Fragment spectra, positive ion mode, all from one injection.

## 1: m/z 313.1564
[79.0529, 7]
[82.0640, 9]
[86.0956, 29] "C5H12N+"
[116.0724, 8]
[120.0802, 100] "C8H10N+"
[121.0367, 8]
[121.0814, 7]
[126.0966, 7]
[132.1023, 11] "C6H14NO2+"
[133.1000, 8]
[139.0465, 8]
[140.1094, 15]
[141.0540, 6] "C7H9O3+"
[151.9857, 7]
[155.0814, 9] "C7H11N2O2+"
[157.1011, 7] "C12H13+"
[166.0887, 10]
[180.1003, 7]
[221.1353, 10]
[235.1437, 8]
[240.1099, 7]
[247.2398, 7]
[267.1779, 8]
[268.1194, 7]
[295.2133, 8]
[311.1645, 51]
[311.1995, 24]
[313.1560, 33] "C18H21N2O3+ (precursor)"
Call: C18H21N2O3+; most likely C18H20N2O3 as [M+H]+. No structure assigned. RT 2.8 min.
Candidates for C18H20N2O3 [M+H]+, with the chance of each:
- 35% Phe-Phe, NC(Cc1ccccc1)C(=O)NC(Cc1ccccc1)C(=O)O
- 3% Cc1ccc(NC(=O)NC(Cc2ccccc2)C(=O)O)cc1C
- 62% something else

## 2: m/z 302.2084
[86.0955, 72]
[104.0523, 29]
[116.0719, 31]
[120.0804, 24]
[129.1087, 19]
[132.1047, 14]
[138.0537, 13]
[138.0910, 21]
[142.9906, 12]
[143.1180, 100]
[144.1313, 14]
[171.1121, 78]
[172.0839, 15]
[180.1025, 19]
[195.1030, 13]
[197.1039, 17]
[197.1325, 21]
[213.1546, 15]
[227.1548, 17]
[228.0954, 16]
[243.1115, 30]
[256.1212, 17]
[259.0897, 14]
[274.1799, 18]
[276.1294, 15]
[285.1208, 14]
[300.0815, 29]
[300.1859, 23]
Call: Composition C14H28N3O4+; not identified further. This scan alone may not settle the call. RT 2.7 min.

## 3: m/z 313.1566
[84.0434, 3]
[86.0936, 6]
[110.0696, 4]
[116.0699, 3]
[120.0805, 100] "C8H10N+"
[121.0848, 11]
[130.0651, 3]
[136.0505, 4]
[151.0913, 4]
[151.9832, 7]
[156.0781, 4]
[157.1168, 4]
[166.0600, 4]
[166.0882, 11]
[167.0984, 5]
[169.0544, 3]
[172.0981, 5] "C8H14NO3+"
[181.1373, 4]
[215.0984, 4]
[215.1516, 3]
[237.1436, 4]
[254.1884, 4]
[269.1728, 4]
[277.1435, 5]
[311.1305, 4]
[311.1625, 7]
[311.1947, 5]
[313.1549, 35] "C18H21N2O3+ (precursor)"
Call: [M+H]+ of C18H20N2O3; a weak lead is Phe-Phe, NC(Cc1ccccc1)C(=O)NC(Cc1ccccc1)C(=O)O or something close to it. Class: Carboxylic acids and derivatives. RT 2.8 min.
Candidates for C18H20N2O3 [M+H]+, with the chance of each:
- 58% Phe-Phe, NC(Cc1ccccc1)C(=O)NC(Cc1ccccc1)C(=O)O
- 3% Cc1ccc(NC(=O)NC(Cc2ccccc2)C(=O)O)cc1C
- 39% something else

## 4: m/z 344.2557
[86.0956, 79] "C5H12N+"
[110.0714, 5] "C5H8N3+"
[116.0703, 13] "C5H10NO2+"
[118.0860, 7] "C5H12NO2+"
[120.0803, 7] "C8H10N+"
[129.1013, 5]
[132.1024, 6] "C6H14NO2+"
[166.0876, 5] "C9H12NO2+"
[183.1487, 11] "C10H19N2O+"
[185.1651, 45] "C10H21N2O+"
[187.0904, 5]
[187.1463, 6]
[199.1819, 24] "C11H23N2O+"
[211.1447, 26] "C11H19N2O2+"
[213.1609, 53] "C11H21N2O2+"
[214.1612, 6]
[215.1405, 15] "C10H19N2O3+"
[227.1786, 31]
[229.1567, 70] "C11H21N2O3+"
[230.1606, 17]
[231.1706, 10] "C11H23N2O3+"
[233.1511, 5] "C10H21N2O4+"
[245.1886, 13] "C12H25N2O3+ loss of C5H9NO"
[272.1858, 4] "C14H26NO4+ loss of C3H8N2"
[342.1311, 5]
[342.1647, 6]
[342.2399, 100]
[344.2538, 34] "C17H34N3O4+ (precursor)"
Call: C17H34N3O4+; most likely C17H33N3O4 as [M+H]+. No structure assigned. RT 2.7 min.

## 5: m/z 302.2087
[84.0421, 9]
[86.0958, 68] "C5H12N+"
[87.0984, 11]
[116.0704, 19] "C5H10NO2+"
[118.0892, 6]
[121.0840, 7]
[130.0687, 9]
[132.1015, 30] "C6H14NO2+"
[141.1026, 7] "C7H13N2O+"
[143.0965, 6]
[143.1182, 100] "C7H15N2O+"
[171.1139, 52] "C8H15N2O2+"
[172.1104, 8]
[174.1373, 6]
[189.0662, 8]
[195.1031, 6] "C11H15O3+"
[214.1068, 8] "C10H16NO4+ loss of C4H12N2"
[237.1929, 7]
[243.1166, 7]
[247.1636, 7]
[253.0971, 6]
[257.1047, 6]
[257.1404, 6]
[283.1488, 11]
[285.1269, 7]
[300.0850, 12]
[300.1786, 8]
[302.2111, 17] "C14H28N3O4+ (precursor)"
Call: Ion formula probably C14H28N3O4+. RT 2.7 min.
Candidates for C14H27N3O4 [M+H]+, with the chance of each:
- 14% Gly-Leu-Ile, CCC(C)C(NC(=O)C(CC(C)C)NC(=O)CN)C(=O)O
- 11% Gly-Ile-Leu, CCC(C)C(NC(=O)CN)C(=O)NC(CC(C)C)C(=O)O
- 8% Gly-Leu-Leu, CC(C)CC(NC(=O)C(CC(C)C)NC(=O)CN)C(=O)O
- 8% Gly-Ile-Ile, CCC(C)C(NC(=O)C(NC(=O)CN)C(C)CC)C(=O)O
- 5% CC(C)CC(N)C(=O)NCC(=O)NC(CC(C)C)C(=O)O
- 54% something else

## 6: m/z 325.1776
[83.0843, 3]
[86.0941, 4]
[116.0704, 16] "C5H10NO2+"
[120.0799, 5]
[124.0766, 12] "C7H10NO+"
[130.0863, 4] "C6H12NO2+"
[136.0753, 26] "C8H10NO+"
[137.0780, 4]
[164.0718, 61] "C9H10NO2+"
[164.1095, 3]
[165.0753, 6]
[165.1406, 4]
[171.1144, 3]
[175.0839, 4]
[175.1209, 5]
[182.0821, 100] "C9H12NO3+"
[183.0857, 20]
[184.0774, 3]
[211.1129, 3]
[211.1397, 3]
[213.1203, 5]
[229.1562, 8] "C11H21N2O3+ loss of C5H4O2"
[246.1148, 4]
[262.1198, 4]
[263.1273, 3]
[287.1706, 4]
[290.1926, 3]
[323.2045, 8]
Call: Ion formula probably C16H25N2O5+. Another ion of the same compound would help confirm this. RT 2.7 min.

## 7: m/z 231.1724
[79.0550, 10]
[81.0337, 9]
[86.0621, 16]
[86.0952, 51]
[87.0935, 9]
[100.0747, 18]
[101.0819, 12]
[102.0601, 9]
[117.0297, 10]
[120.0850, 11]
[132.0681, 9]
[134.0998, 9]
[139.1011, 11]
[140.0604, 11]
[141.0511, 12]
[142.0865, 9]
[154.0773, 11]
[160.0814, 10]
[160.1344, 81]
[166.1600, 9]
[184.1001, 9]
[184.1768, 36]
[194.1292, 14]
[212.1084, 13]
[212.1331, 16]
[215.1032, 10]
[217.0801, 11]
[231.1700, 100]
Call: Composition C11H23N2O3+; not identified further. This scan alone may not settle the call. RT 2.7 min.

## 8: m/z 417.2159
[84.0795, 12]
[86.0958, 37] "C5H12N+"
[116.0700, 35] "C5H10NO2+"
[120.0791, 25]
[127.0863, 40] "C6H11N2O+"
[129.1008, 14]
[132.0988, 12]
[136.0748, 17] "C6H8N4+•"
[143.1183, 22] "C7H15N2O+"
[155.0809, 66] "C7H11N2O2+"
[173.1335, 17] "C13H17+"
[200.1423, 11]
[201.1242, 12] "C9H17N2O3+"
[213.1255, 10] "C10H17N2O3+"
[213.1651, 15] "C16H21+"
[215.1382, 13] "C10H19N2O3+"
[228.1410, 11]
[263.1352, 12] "C9H19N4O5+"
[274.1495, 11]
[286.1424, 18] "C12H20N3O5+"
[302.1509, 100] "C16H20N3O3+"
[303.1595, 22]
[399.1971, 12]
[415.1954, 15]
[415.2569, 30]
[415.2855, 19]
[415.6892, 11]
[417.2135, 68] "C21H29N4O5+ (precursor)"
Call: Ion formula probably C21H29N4O5+. This scan alone may not settle the call. RT 2.7 min.
Candidates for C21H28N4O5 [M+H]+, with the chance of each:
- 10% NCC(=O)N1CCCC1C(=O)NC(Cc1ccccc1)C(=O)N1CCCC1C(=O)O (in silico)
- 90% something else

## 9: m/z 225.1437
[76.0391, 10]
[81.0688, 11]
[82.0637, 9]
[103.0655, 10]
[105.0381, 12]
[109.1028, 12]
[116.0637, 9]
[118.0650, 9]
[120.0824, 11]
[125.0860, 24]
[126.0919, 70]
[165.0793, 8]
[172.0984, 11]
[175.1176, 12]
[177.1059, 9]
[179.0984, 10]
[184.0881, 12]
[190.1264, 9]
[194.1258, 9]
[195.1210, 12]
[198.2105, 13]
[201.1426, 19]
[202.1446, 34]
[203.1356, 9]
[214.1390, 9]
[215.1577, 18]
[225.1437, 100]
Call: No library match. Formula: undetermined. Small ions: 120.0824 C8H10N+, 76.0391 C2H6NO2+. RT 2.7 min.

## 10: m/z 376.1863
[86.0954, 35]
[102.0537, 5]
[104.0537, 8]
[110.0714, 6] "C5H8N3+"
[116.0702, 25] "C5H10NO2+"
[120.0804, 21] "C8H10N+"
[129.1000, 6]
[130.0690, 4]
[155.1175, 4] "C8H15N2O+"
[157.1330, 5] "C8H17N2O+"
[166.0514, 7] "C8H8NO3+"
[187.1079, 5] "C8H15N2O3+"
[202.1238, 9] "C13H16NO+"
[215.1179, 5] "C13H15N2O+"
[217.1391, 4]
[230.1154, 4] "C9H16N3O4+"
[233.1273, 5]
[233.1646, 5] "C14H21N2O+"
[243.1339, 9] "C11H19N2O4+"
[244.1649, 6] "C11H22N3O3+"
[245.1870, 8]
[261.1619, 6] "C15H21N2O2+"
[262.1282, 5]
[279.1314, 6]
[286.1548, 4] "C16H20N3O2+ loss of C3H6O3"
[357.2104, 5]
[374.2213, 16]
[376.1869, 100] "C19H26N3O5+ (precursor)"
Call: C19H26N3O5+; most likely C19H25N3O5 as [M+H]+. No structure assigned. This scan alone may not settle the call. RT 2.8 min.

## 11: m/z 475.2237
[86.0956, 15] "C5H12N+"
[116.0709, 5] "C5H10NO2+"
[120.0800, 7] "C8H10N+"
[129.1010, 7]
[136.0776, 3]
[159.0955, 4]
[171.0774, 11] "C7H11N2O3+"
[195.1119, 3]
[199.1828, 4]
[201.1213, 3]
[213.1246, 4]
[215.1406, 4] "C10H19N2O3+"
[219.0802, 10]
[229.1560, 100] "C11H21N2O3+"
[230.1583, 7]
[231.0979, 3]
[242.1487, 3]
[243.1347, 3]
[247.0750, 3]
[247.1293, 4] "C10H19N2O5+"
[261.1583, 4]
[344.1326, 4] "C19H22NO3S+"
[344.1774, 5]
[457.2159, 3]
[459.2272, 3]
[473.2231, 4]
[473.2986, 7]
[475.2245, 21] "C20H35N4O7S+ (precursor)"
Call: C20H35N4O7S+; most likely C20H34N4O7S as [M+H]+. No structure assigned. RT 2.8 min.
Candidates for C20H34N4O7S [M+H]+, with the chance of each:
- 9% CCC(C)C(NC(=O)C1CCCN1C(=O)C(CCSC)NC(=O)C(N)CC(=O)O)C(=O)O (in silico)
- 4% CSCCC(NC(=O)C(N)CC(=O)O)C(=O)N1CCCC1C(=O)NC(CC(C)C)C(=O)O (in silico)
- 87% something else

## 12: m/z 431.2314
[86.0959, 48] "C5H12N+"
[116.0506, 11] "C8H6N+"
[116.0695, 44]
[120.0812, 80] "C8H10N+"
[121.0856, 15]
[132.1027, 12] "C6H14NO2+"
[137.0779, 11]
[141.1032, 38] "C7H13N2O+"
[143.0888, 11]
[143.1178, 20] "C7H15N2O+"
[157.1422, 15]
[169.0998, 55]
[170.1009, 13]
[171.1146, 17] "C8H15N2O2+"
[173.1305, 16]
[201.1254, 24] "C9H17N2O3+"
[213.1597, 16] "C11H21N2O2+"
[215.1400, 25] "C10H19N2O3+"
[217.1344, 34] "C13H17N2O+"
[229.1569, 29] "C11H21N2O3+"
[245.1309, 18] "C14H17N2O2+"
[263.1374, 43] "C9H19N4O5+"
[316.1673, 55] "C17H22N3O3+"
[317.1762, 21]
[318.1835, 20] "C17H24N3O3+"
[429.1765, 11]
[429.2585, 22]
[431.2312, 100] "C22H31N4O5+ (precursor)"
Call: C22H31N4O5+; most likely C22H30N4O5 as [M+H]+. No structure assigned. RT 2.8 min.
Candidates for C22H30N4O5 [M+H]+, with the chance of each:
- 7% CC(NC(=O)C1CCCN1)C(=O)NC(Cc1ccccc1)C(=O)N1CCCC1C(=O)O (in silico)
- 4% CC(N)C(=O)N1CCCC1C(=O)NC(Cc1ccccc1)C(=O)N1CCCC1C(=O)O (in silico)
- 89% something else

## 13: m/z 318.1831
[84.0428, 13]
[84.0809, 20] "C5H10N+"
[86.0954, 40]
[115.0546, 15] "C9H7+"
[117.0579, 14] "C8H7N+•"
[118.0657, 14] "C8H8N+"
[120.0804, 18] "C8H10N+"
[129.1033, 13] "C6H13N2O+"
[130.0664, 35] "C9H8N+"
[130.0895, 23]
[131.0622, 15]
[132.0814, 26] "C9H10N+"
[142.0320, 17]
[143.1138, 19]
[144.0796, 23]
[157.1280, 20]
[158.0631, 13]
[159.0927, 97] "C10H11N2+"
[188.0707, 24] "C11H10NO2+"
[199.1788, 20]
[204.1234, 13]
[205.0935, 28]
[245.1191, 13] "C15H17O3+ loss of C2H7N3"
[255.1200, 14]
[299.7076, 14]
[301.1548, 34] "C17H21N2O3+ loss of NH3"
[316.1638, 17]
[318.1849, 100] "C17H24N3O3+ (precursor)"
Call: [M+H]+ of C17H23N3O3; a weak lead is Leu-Trp, CC(C)CC(N)C(=O)NC(Cc1c[nH]c2ccccc12)C(=O)O or something close to it. Class: Carboxylic acids and derivatives. RT 2.8 min.
Candidates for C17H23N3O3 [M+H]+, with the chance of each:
- 15% H-ile-trp-oh, CCC(C)C(N)C(=O)NC(Cc1c[nH]c2ccccc12)C(=O)O
- 11% CC(C)CC(NC(=O)C(N)Cc1c[nH]c2ccccc12)C(=O)O
- 9% Leu-Trp, CC(C)CC(N)C(=O)NC(Cc1c[nH]c2ccccc12)C(=O)O
- 7% tryptophylisoleucine, CCC(C)C(NC(=O)C(N)Cc1c[nH]c2ccccc12)C(=O)O
- 58% something else

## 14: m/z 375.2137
[86.0955, 16] "C5H12N+"
[116.0699, 11] "C5H10NO2+"
[120.0797, 9]
[132.1029, 7] "C6H14NO2+"
[140.1076, 36] "C8H14NO+"
[157.1340, 5] "C8H17N2O+"
[182.1192, 4] "C10H16NO2+"
[185.1308, 4]
[189.1236, 4] "C8H17N2O3+"
[197.1314, 6]
[200.1297, 12] "C10H18NO3+"
[215.1393, 6] "C10H19N2O3+"
[216.1273, 4]
[218.1390, 6] "C10H20NO4+"
[228.1213, 6]
[232.1202, 7] "C10H18NO5+"
[233.1643, 3] "C14H21N2O+"
[239.1764, 9] "C13H23N2O2+"
[243.1353, 34] "C11H19N2O4+"
[244.1325, 9] "C15H18NO2+"
[245.1844, 4]
[246.1345, 18] "C11H20NO5+"
[247.1416, 3]
[261.1556, 8]
[285.1870, 4]
[329.2089, 4] "C16H29N2O5+ loss of CH2O2"
[373.2442, 6]
[375.2131, 100] "C17H31N2O7+ (precursor)"
Call: Ion formula probably C17H31N2O7+. This scan alone may not settle the call. RT 2.7 min.

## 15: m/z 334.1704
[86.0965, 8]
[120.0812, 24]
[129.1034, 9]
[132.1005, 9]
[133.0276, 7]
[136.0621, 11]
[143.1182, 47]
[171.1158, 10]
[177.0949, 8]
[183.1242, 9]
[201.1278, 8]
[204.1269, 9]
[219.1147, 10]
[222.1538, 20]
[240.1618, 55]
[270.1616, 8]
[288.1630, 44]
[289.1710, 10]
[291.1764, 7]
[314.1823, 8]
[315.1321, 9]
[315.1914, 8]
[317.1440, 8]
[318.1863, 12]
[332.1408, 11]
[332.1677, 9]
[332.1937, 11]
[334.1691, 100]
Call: Ion formula probably C15H28NO5S+. This scan alone may not settle the call. RT 2.8 min.

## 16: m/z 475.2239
[86.0954, 34]
[120.0797, 17]
[132.1028, 12] "C6H14NO2+"
[159.0941, 11]
[171.0763, 19] "C7H11N2O3+"
[173.0973, 9] "C12H13O+"
[173.1301, 8] "C8H17N2O2+"
[185.1665, 11] "C10H21N2O+"
[186.0928, 7] "C12H12NO+"
[187.1442, 13] "C9H19N2O2+"
[197.1271, 11]
[199.1831, 10]
[213.1210, 9] "C5H17N4O5+"
[213.1610, 11] "C11H21N2O2+"
[215.1446, 17] "C15H19O+"
[219.0827, 11]
[229.1559, 100] "C11H21N2O3+"
[230.1610, 12]
[243.1332, 14] "C11H19N2O4+"
[247.0779, 8]
[247.1309, 11] "C10H19N2O5+"
[261.1438, 15]
[457.2169, 8]
[472.2332, 10]
[472.2965, 9]
[473.2417, 11]
[473.2891, 25]
[475.2260, 38] "C20H35N4O7S+ (precursor)"
Call: C20H35N4O7S+; most likely C20H34N4O7S as [M+H]+. No structure assigned. This scan alone may not settle the call. RT 2.8 min.
Candidates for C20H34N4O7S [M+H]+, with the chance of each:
- 8% CCC(C)C(NC(=O)C1CCCN1C(=O)C(CCSC)NC(=O)C(N)CC(=O)O)C(=O)O (in silico)
- 3% CSCCC(NC(=O)C(N)CC(=O)O)C(=O)N1CCCC1C(=O)NC(CC(C)C)C(=O)O (in silico)
- 89% something else

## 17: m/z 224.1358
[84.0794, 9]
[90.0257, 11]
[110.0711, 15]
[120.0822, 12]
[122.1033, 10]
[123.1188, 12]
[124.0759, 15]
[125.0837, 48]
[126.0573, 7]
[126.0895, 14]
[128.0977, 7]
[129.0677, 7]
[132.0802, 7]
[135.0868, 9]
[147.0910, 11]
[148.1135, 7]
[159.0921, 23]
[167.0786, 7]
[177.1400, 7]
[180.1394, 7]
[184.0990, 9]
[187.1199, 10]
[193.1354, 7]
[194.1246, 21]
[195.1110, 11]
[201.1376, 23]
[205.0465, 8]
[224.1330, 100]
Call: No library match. Formula: undetermined. Precursor loses CH2O to 194.1246. Small ions: 148.1135 C10H14N+. RT 2.7 min.

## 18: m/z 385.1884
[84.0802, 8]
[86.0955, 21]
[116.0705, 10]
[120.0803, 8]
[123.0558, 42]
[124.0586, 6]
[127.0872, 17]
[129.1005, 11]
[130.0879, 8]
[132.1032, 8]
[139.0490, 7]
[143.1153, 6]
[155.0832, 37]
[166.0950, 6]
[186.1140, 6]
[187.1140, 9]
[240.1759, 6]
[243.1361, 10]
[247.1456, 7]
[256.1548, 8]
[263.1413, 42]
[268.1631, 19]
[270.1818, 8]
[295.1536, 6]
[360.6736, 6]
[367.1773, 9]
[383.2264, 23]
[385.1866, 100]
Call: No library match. Formula: undetermined. Precursor loses H2O to 367.1773. Small ions: 132.1032 C6H14NO2+, 130.0879 C6H12NO2+, 116.0705 C5H10NO2+, 86.0955 C5H12N+, 84.0802 C5H10N+. RT 2.7 min.

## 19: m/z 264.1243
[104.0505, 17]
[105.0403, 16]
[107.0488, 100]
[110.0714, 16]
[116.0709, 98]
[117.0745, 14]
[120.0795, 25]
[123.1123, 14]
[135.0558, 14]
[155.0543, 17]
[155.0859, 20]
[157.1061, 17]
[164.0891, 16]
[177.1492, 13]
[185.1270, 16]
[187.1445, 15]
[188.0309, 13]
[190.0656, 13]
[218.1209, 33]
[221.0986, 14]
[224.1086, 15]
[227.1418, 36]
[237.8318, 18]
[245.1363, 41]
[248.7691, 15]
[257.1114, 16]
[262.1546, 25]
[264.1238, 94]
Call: C14H18NO4+; most likely C14H17NO4 as [M+H]+. No structure assigned. RT 2.7 min.

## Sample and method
Sample origin: Mus musculus
Instrument: maXis
Study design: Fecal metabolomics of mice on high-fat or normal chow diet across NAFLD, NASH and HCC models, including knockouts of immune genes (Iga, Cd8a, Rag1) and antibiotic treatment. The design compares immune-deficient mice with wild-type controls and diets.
Strain: C57Bl/6
Method: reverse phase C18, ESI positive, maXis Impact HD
Time: 11 months
Genotype: Cd8a knockout
Health: NASH, HCC, CD8KO
Treatment: high-fat diet
Material: feces
Extract: ethanol-water (9:1)
Antibiotics: none
Dataset: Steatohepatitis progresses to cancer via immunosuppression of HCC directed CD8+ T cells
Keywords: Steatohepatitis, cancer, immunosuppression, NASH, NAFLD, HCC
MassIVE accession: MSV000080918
